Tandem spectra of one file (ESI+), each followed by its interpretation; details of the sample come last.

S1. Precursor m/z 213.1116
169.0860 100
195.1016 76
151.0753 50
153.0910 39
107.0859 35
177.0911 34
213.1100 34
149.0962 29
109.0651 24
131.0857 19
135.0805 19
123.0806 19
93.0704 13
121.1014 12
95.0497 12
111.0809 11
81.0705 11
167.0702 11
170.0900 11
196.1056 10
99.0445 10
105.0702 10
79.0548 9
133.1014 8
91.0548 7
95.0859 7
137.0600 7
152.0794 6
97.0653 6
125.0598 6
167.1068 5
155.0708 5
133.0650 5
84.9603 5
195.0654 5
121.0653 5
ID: Ion formula C11H17O4+; adduct and structure open. A better scan would help confirm this. (p = 0.96). Retention 1.4 min.
Peak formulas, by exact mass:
- 79.0548 C6H7+
- 81.0705 C6H9+
- 91.0548 C7H7+
- 93.0704 C7H9+
- 95.0497 C6H7O+
- 95.0859 C7H11+
- 97.0653 C6H9O+
- 99.0445 C5H7O2+
- 105.0702 C8H9+
- 107.0859 C8H11+
- 109.0651 C7H9O+
- 111.0809 C7H11O+
- 121.0653 C8H9O+ loss of C3H8O3
- 121.1014 C9H13+ loss of C2H4O4
- 123.0806 C8H11O+ loss of C3H6O3
- 125.0598 C7H9O2+ loss of C4H8O2
- 131.0857 C10H11+ loss of CH6O4
- 133.0650 C9H9O+ loss of C2H8O3
- 135.0805 C9H11O+ loss of C2H6O3
- 137.0600 C8H9O2+ loss of C3H8O2
- 149.0962 C10H13O+ loss of CH2O2 + H2O
- 151.0753 C9H11O2+ loss of C2H6O2
- 153.0910 C9H13O2+ loss of C2H4O2
- 155.0708 C8H11O3+ loss of C3H6O
- 167.0702 C9H11O3+ loss of C2H6O
- 167.1068 C10H15O2+ loss of CH2O2
- 169.0860 C9H13O3+ loss of C2H4O
- 177.0911 C11H13O2+ loss of 2 H2O
- 195.1016 C11H15O3+ loss of H2O
- 213.1100 C11H17O4+ precursor

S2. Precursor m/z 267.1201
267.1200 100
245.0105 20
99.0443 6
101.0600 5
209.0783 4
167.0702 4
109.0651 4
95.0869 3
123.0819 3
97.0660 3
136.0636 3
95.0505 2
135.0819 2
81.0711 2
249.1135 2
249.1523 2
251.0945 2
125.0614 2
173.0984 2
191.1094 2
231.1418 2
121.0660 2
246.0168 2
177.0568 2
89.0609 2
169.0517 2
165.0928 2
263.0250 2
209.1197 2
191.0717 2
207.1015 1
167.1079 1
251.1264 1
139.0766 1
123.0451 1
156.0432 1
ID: Ion formula probably C12H20NaO5+. A better scan would help confirm this. Retention 1.4 min.

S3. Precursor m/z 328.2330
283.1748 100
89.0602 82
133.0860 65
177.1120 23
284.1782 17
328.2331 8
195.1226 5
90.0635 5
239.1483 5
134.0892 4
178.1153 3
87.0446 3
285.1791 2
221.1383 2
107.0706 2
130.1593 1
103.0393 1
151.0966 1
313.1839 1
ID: [M+NH4]+ of C14H30O7; best candidate, uncertain: CCOCCOCCOCCOCCOCCOCCO. Class: Organooxygen compounds. (p = 0.62). Retention 1.4 min.
Structure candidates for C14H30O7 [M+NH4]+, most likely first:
- CCOCCOCCOCCOCCOCCOCCO 0.62
- none of these 0.38
Peak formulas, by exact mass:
- 89.0602 C4H9O2+
- 177.1120 C8H17O4+
- 195.1226 C8H19O5+
- 239.1483 C10H23O6+ loss of C4H11NO
- 283.1748 C12H27O7+ loss of C2H7N
- 328.2331 C14H34NO7+ precursor

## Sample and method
Source given for the study: environmental samples
Mass spectrometer: Q-Exactive
Preparation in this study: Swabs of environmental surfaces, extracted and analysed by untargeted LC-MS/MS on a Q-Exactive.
Setting: human habitat
Material: environmental swab
Project: MS Human Habitat Group 2
MassIVE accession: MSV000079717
